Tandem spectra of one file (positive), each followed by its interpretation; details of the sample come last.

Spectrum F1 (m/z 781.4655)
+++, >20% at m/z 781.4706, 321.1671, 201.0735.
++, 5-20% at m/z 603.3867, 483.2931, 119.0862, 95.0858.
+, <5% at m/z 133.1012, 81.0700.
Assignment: By mass alone: 119.0862 C9H11+, 95.0858 C7H11+. It comes off at 434 s.

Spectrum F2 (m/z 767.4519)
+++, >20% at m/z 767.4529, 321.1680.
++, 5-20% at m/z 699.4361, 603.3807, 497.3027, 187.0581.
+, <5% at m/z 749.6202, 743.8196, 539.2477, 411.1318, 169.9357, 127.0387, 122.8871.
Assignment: Assigned ions: 603.3807 C40H52NaO3+, 321.1680 C16H26NaO5+. C46H64NaO8+; most likely C46H64O8 as [M+Na]+. No structure assigned. Likely class: Prenol lipids. Confidence 0.71. It comes off at 412 s.

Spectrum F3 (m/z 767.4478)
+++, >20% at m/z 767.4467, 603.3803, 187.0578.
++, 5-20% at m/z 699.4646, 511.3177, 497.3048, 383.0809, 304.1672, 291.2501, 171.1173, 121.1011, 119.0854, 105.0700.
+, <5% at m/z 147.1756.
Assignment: C46H64NaO8+; most likely C46H64O8 as [M+Na]+. No structure assigned. Confidence 0.83. It comes off at 433 s.

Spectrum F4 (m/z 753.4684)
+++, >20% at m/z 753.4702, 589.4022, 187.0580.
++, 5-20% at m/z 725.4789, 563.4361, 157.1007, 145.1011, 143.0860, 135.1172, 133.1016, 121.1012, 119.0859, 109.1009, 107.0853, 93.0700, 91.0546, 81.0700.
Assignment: C46H66NaO7+; most likely C46H66O7 as [M+Na]+. No structure assigned. Confidence 0.70. It comes off at 424 s.
Structure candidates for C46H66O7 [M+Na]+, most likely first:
- Myxoxanthophyll, CC(C=CC=C(C)C=CC=C(C)C=CC(OC1OC(C)C(O)C(O)C1O)C(C)(C)O)=CC=CC=C(C)C=CC=C(C)C=CC1=C(C)CC(O)CC1(C)C (13%)
- other (87%)

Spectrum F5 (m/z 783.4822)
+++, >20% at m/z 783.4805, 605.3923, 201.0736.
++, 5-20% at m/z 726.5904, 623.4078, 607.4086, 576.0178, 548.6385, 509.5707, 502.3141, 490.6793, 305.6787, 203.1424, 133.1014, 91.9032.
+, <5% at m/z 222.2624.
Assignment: Best ion formula, uncertain: C47H68NaO8+. A better scan would help confirm this. It comes off at 416 s.

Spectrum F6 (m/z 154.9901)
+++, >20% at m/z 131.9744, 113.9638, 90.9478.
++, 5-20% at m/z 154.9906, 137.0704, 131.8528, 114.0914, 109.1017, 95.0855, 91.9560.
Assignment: Likely iron adduct ion: FeC4H7N2O+. Confidence 0.92. It comes off at 420 s.

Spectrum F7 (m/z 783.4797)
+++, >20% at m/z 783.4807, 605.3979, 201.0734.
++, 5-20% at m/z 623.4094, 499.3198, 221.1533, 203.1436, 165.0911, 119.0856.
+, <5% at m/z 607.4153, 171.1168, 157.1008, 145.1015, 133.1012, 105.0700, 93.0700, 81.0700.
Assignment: C47H68NaO8+; most likely C47H68O8 as [M+Na]+. No structure assigned. Confidence 0.80. It comes off at 408 s.

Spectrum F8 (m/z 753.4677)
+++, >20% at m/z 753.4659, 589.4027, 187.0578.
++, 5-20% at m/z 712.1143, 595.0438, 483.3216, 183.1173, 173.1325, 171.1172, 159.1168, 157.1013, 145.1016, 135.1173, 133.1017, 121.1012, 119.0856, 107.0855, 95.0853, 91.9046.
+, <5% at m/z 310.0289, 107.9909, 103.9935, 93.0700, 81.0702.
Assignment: By mass alone: 159.1168 C12H15+, 145.1016 C11H13+, 133.1017 C10H13+, 121.1012 C9H13+, 119.0856 C9H11+. It comes off at 428 s.

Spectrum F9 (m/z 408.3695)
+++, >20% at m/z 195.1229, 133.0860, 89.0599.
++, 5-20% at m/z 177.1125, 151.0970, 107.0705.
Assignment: Fragments: 195.1229 C8H19O5+, 151.0970 C6H15O4+, 107.0705 C4H11O3+. Tentatively 2-[2-[2-(2-tetradecoxyethoxy)ethoxy]ethoxy]ethanol, CCCCCCCCCCCCCCOCCOCCOCCOCCO or a related isomer (C22H46O5, [M+NH4]+). Confidence 0.65. It comes off at 408 s.
Structure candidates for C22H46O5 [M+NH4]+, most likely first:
- 2-[2-[2-(2-tetradecoxyethoxy)ethoxy]ethoxy]ethanol, CCCCCCCCCCCCCCOCCOCCOCCOCCO (65%)
- other (35%)

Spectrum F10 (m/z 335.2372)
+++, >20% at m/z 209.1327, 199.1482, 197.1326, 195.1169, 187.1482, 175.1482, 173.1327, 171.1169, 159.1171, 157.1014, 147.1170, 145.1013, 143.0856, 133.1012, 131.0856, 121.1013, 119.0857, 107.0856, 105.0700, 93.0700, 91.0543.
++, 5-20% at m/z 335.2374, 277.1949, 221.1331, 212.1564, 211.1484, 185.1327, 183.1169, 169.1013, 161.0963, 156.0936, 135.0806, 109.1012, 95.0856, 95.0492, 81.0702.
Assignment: Best ion formula, uncertain: C24H31O+. Confidence 0.59. It comes off at 407 s.

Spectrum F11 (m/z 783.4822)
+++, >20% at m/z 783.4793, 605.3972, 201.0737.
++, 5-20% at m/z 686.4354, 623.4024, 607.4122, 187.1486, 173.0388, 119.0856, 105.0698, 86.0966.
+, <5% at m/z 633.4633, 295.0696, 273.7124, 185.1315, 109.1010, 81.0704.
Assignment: By mass alone: 119.0856 C9H11+, 109.1010 C8H13+, 105.0698 C8H9+, 86.0966 C5H12N+, 81.0704 C6H9+. It comes off at 403 s.

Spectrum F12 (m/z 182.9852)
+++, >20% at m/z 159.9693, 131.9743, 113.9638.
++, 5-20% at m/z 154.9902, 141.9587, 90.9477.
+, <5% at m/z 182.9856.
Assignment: Likely inorganic or metal-containing ion. Confidence 0.80. It comes off at 406 s.

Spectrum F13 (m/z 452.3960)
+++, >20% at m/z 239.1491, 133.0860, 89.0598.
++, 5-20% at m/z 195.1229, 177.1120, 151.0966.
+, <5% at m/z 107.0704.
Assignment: Likely CCCCCCCCCCCCCCOCCOCCOCCOCCOCCO or a close isomer (C24H50O6, [M+NH4]+). Likely class: Organooxygen compounds. Confidence 0.75. It comes off at 403 s.
Structure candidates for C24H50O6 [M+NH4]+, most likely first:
- CCCCCCCCCCCCCCOCCOCCOCCOCCOCCO (75%)
- other (25%)

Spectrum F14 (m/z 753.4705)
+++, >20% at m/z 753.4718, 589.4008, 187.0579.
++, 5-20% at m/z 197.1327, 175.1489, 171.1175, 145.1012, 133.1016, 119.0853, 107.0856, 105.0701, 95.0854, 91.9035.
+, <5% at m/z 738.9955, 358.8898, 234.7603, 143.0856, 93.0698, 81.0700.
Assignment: C46H66NaO7+; most likely C46H66O7 as [M+Na]+. No structure assigned. Confidence 0.71. It comes off at 420 s.
Structure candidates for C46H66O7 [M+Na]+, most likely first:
- Myxoxanthophyll, CC(C=CC=C(C)C=CC=C(C)C=CC(OC1OC(C)C(O)C(O)C1O)C(C)(C)O)=CC=CC=C(C)C=CC=C(C)C=CC1=C(C)CC(O)CC1(C)C (13%)
- other (87%)

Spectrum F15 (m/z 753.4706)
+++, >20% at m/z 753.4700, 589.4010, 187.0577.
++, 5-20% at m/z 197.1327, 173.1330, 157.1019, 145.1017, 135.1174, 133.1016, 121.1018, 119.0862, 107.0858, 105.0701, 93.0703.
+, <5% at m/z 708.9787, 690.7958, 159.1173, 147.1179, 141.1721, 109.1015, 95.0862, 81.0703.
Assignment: C46H66NaO7+; most likely C46H66O7 as [M+Na]+. No structure assigned. Confidence 0.71. It comes off at 427 s.
Structure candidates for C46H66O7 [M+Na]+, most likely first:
- Myxoxanthophyll, CC(C=CC=C(C)C=CC=C(C)C=CC(OC1OC(C)C(O)C(O)C1O)C(C)(C)O)=CC=CC=C(C)C=CC=C(C)C=CC1=C(C)CC(O)CC1(C)C (13%)
- other (87%)

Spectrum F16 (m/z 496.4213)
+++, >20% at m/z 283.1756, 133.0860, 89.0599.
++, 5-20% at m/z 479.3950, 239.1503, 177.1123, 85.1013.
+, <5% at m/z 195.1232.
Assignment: Losses from the precursor: NH3 to 479.3950. C26H58NO7+; most likely C26H54O7 as [M+NH4]+. No structure assigned. Confidence 0.90. It comes off at 412 s.
Structure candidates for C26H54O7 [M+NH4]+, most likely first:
- 3,6,9,12,15,18-Hexaoxadotriacontan-1-ol, CCCCCCCCCCCCCCOCCOCCOCCOCCOCCOCCO (30%)
- CCCCCCCCCCCCC(C)OCCOCCOCCOCCOCCOCCO (in silico) (7%)
- other (63%)

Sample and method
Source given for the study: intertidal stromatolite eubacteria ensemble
Acquired on: Q Exactive
Preparation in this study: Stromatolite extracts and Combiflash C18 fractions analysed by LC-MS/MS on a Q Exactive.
Setting: intertidal pool
Title: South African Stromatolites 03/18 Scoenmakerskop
